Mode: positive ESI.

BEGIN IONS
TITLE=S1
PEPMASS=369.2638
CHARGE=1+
102.0239 261
109.1012 308 C8H13+
135.1172 442 C10H15+
147.1167 651 C11H15+
161.1327 391 C12H17+
165.1280 402 C11H17O+
229.0729 567
257.8409 247
277.2163 999 C18H29O2+ loss of C3H8O3
333.1707 386
END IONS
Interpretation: Best ion formula, uncertain: C21H37O5+. Estimated probability 0.83. tR 12.3 min. CE 32.

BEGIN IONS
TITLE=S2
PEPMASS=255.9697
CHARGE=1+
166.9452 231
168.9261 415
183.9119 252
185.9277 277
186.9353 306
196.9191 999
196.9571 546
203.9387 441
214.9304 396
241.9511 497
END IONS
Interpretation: Reads as inorganic or metal-containing ion. Estimated probability 0.80. The spectrum may be mixed. tR 12.3 min. CE 32.

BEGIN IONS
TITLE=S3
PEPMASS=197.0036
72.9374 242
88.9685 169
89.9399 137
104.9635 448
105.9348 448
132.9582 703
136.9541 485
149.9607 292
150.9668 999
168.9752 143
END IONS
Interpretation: Reads as inorganic or metal-containing ion. Estimated probability 0.80. The spectrum may be mixed. tR 12.3 min. CE 32.

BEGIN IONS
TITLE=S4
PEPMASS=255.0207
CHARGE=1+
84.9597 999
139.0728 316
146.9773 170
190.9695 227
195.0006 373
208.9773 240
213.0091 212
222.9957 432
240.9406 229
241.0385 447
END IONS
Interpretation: Mass differences fit CH4O to 222.9957, C2H4O2 to 195.0006. The spectrum may be mixed. tR 12.3 min. CE 32.

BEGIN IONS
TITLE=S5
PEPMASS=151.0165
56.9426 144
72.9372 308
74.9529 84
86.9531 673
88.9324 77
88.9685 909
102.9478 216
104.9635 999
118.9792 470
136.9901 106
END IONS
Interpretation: Reads as inorganic or metal-containing ion. Estimated probability 0.80. The spectrum may be mixed. tR 12.3 min. CE 32.

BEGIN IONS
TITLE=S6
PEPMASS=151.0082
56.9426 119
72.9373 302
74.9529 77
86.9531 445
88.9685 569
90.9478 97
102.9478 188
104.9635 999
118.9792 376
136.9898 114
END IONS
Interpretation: Reads as inorganic or metal-containing ion. Estimated probability 0.80. tR 12.3 min. CE 32.

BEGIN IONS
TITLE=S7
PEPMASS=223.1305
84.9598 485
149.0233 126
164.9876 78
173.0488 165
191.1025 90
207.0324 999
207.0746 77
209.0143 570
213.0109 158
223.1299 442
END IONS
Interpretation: Reads as siloxane background ion. Estimated probability 0.95. The spectrum may be mixed. tR 12.3 min. CE 32.

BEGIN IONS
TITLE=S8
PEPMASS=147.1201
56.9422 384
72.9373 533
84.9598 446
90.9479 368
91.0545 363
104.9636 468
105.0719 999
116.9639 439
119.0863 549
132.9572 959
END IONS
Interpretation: Unknown. The spectrum may be mixed. tR 12.3 min. CE 32.

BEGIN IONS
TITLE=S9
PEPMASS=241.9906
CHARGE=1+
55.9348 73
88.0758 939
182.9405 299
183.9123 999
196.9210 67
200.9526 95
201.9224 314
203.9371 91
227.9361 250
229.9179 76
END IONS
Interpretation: Reads as inorganic or metal-containing ion. Estimated probability 0.80. The spectrum may be mixed. tR 12.3 min. CE 32.

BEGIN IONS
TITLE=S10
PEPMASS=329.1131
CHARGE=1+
98.9843 999
174.9924 176
176.9897 92
311.1029 71 C15H21KNaO3+ loss of H2O
END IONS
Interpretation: Best ion formula, uncertain: C15H23KNaO4+. Another ion of the same compound would help confirm this. Estimated probability 0.76. The spectrum may be mixed. tR 12.3 min. CE 32.

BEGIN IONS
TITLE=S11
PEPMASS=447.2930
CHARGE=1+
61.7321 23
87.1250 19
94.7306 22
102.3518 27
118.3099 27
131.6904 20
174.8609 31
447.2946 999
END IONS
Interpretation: Best ion formula, uncertain: C26H40NO5+. The selected precursor is its M+1 isotope peak. tR 12.3 min. CE 32.

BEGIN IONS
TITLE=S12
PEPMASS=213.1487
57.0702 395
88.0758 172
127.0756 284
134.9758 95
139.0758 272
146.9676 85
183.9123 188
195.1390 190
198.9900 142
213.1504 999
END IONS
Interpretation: Mass differences fit H2O to 195.1390. Fragments with one fitting formula: 139.0758 C8H11O2+, 127.0756 C7H11O2+, 57.0702 C4H9+. The spectrum may be mixed. tR 12.3 min. CE 32.

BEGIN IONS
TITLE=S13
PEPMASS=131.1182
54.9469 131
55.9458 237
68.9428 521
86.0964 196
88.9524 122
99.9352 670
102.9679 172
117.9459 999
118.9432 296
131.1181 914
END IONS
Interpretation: Reads as inorganic or metal-containing ion. Estimated probability 0.80. The spectrum may be mixed. tR 12.4 min. CE 32.

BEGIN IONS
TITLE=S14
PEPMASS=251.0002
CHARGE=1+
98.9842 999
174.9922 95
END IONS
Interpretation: Best ion formula, uncertain: C6H14Cl2O4P+. Likely class: Organic phosphoric acids and derivatives. Estimated probability 0.60. tR 12.4 min. CE 32.
Structure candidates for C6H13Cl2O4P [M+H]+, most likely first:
Bis-(1-chloro-2-propyl) phosphate, CC(CCl)OP(=O)(O)OC(C)CCl (0.41)
something else (0.59)

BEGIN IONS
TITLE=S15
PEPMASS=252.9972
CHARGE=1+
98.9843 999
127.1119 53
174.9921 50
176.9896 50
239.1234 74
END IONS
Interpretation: C6H14Cl2O4P+; most likely C6H13Cl2O4P as [M+H]+. No structure assigned. Likely class: Organic phosphoric acids and derivatives. The selected precursor is its M+2 isotope peak. Estimated probability 0.89. tR 12.4 min. CE 32.

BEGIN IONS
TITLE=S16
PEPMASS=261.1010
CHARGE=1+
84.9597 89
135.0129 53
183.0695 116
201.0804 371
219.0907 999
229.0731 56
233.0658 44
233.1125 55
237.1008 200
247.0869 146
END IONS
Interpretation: Mass differences fit C2H2O to 219.0907, C2H4O2 to 201.0804. The spectrum may be mixed. tR 12.4 min. CE 32.

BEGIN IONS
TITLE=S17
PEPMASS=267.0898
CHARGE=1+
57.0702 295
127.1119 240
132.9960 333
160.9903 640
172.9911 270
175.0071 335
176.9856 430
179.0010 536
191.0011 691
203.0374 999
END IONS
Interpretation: Fragments with one fitting formula: 127.1119 C8H15O+, 57.0702 C4H9+. Candidate ion formulas, none certain: C10H19O6S+ (50% of fragment height). The spectrum may be mixed. tR 12.4 min. CE 32.

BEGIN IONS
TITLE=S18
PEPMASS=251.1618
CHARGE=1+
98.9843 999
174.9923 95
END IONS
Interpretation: Ion formula C13H24NaO3+; adduct and structure open. Another ion of the same compound would help confirm this. The spectrum may be mixed. tR 12.4 min. CE 32.

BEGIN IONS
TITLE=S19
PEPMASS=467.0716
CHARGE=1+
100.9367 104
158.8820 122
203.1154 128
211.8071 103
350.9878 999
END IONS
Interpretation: Reads as inorganic or metal-containing ion. Estimated probability 0.65. tR 12.4 min. CE 32.

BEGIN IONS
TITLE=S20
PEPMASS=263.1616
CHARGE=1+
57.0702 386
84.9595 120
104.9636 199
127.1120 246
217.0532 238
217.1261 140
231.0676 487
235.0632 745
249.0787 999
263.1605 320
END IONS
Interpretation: Reads as inorganic or metal-containing ion. This scan alone may not settle the call. Estimated probability 0.78. The spectrum may be mixed. tR 12.4 min. CE 32.

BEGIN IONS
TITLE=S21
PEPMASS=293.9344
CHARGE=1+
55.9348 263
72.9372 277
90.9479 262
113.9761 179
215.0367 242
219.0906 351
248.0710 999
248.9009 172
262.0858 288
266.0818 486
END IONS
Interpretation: Reads as inorganic or metal-containing ion. Estimated probability 0.80. The spectrum may be mixed. tR 12.4 min. CE 32.

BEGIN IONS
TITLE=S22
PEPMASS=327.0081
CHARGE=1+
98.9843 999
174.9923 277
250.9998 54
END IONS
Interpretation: Best ion formula, uncertain: C9H19Cl3O4P+. Estimated probability 0.80. tR 12.4 min. CE 32.
Structure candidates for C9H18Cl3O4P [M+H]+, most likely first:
Tris(2-chloropropyl) phosphate, CC(Cl)COP(=O)(OCC(C)Cl)OCC(C)Cl (0.29)
Tris(1-chloro-2-propyl)phosphate, CC(CCl)OP(=O)(OC(C)CCl)OC(C)CCl (0.17)
bis(1-chloropropan-2-yl) 2-chloropropyl phosphate, CC(Cl)COP(=O)(OC(C)CCl)OC(C)CCl (0.06)
1-chloropropan-2-yl bis(2-chloropropyl) phosphate, CC(Cl)COP(=O)(OCC(C)Cl)OC(C)CCl (0.04)
Tris(3-chloropropyl) phosphate, O=P(OCCCCl)(OCCCCl)OCCCCl (0.04)
something else (0.40)

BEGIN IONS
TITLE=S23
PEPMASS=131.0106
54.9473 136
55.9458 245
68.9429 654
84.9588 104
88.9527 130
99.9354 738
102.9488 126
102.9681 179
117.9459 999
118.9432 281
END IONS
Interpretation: Reads as inorganic or metal-containing ion. Estimated probability 0.80. The spectrum may be mixed. tR 12.4 min. CE 32.

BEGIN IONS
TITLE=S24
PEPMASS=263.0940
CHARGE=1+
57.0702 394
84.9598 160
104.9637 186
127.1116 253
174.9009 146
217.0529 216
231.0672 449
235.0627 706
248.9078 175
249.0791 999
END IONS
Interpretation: Mass differences fit C2H4 to 235.0627, CH4O to 231.0672. Fragments with one fitting formula: 127.1116 C8H15O+, 57.0702 C4H9+. The spectrum may be mixed. tR 12.4 min. CE 32.

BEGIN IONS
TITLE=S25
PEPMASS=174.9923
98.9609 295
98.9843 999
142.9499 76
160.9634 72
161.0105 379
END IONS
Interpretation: Reads as inorganic or metal-containing ion. Estimated probability 0.80. The spectrum may be mixed. tR 12.4 min. CE 32.

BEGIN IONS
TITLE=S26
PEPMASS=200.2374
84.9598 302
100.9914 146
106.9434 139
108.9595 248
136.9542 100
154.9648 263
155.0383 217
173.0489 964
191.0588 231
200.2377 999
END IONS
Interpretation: Best ion formula, uncertain: C13H30N+. This spectrum alone may not be enough to confirm it. Some main peaks are unassigned, so the spectrum may be mixed. tR 12.4 min. CE 32.

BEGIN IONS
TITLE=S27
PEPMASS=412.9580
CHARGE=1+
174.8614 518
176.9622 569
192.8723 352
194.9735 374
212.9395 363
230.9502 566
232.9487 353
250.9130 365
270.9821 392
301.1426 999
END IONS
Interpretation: Reads as inorganic or metal-containing ion. Estimated probability 0.65. The spectrum may be mixed. tR 12.4 min. CE 32.

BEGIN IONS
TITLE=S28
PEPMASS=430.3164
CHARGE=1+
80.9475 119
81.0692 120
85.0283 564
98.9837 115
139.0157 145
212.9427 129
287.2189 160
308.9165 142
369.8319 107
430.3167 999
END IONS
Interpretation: Tentatively the lipid CAR 16:1;O2 (C23H43NO6, [M+H]+). The spectrum may be mixed. tR 12.4 min. CE 32.

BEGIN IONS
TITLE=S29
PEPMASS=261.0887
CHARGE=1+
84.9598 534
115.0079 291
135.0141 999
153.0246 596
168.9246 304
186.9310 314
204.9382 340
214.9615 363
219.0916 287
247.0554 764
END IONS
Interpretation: Best ion formula, uncertain: C16H14NaO2+. Another ion of the same compound would help confirm this. The spectrum may be mixed. tR 12.4 min. CE 32.

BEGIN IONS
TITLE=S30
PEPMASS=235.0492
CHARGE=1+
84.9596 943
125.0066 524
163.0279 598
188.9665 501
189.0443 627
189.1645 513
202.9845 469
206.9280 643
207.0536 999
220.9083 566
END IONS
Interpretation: Mass differences fit CO to 207.0536, CH2O2 to 189.0443. The spectrum may be mixed. tR 12.5 min. CE 32.

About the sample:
Source: Homo sapiens
MS platform: Thermo Q Exactive HF-X Orbitrap
Run type: standard
Material: NIST SRM 1950 blood plasma
Run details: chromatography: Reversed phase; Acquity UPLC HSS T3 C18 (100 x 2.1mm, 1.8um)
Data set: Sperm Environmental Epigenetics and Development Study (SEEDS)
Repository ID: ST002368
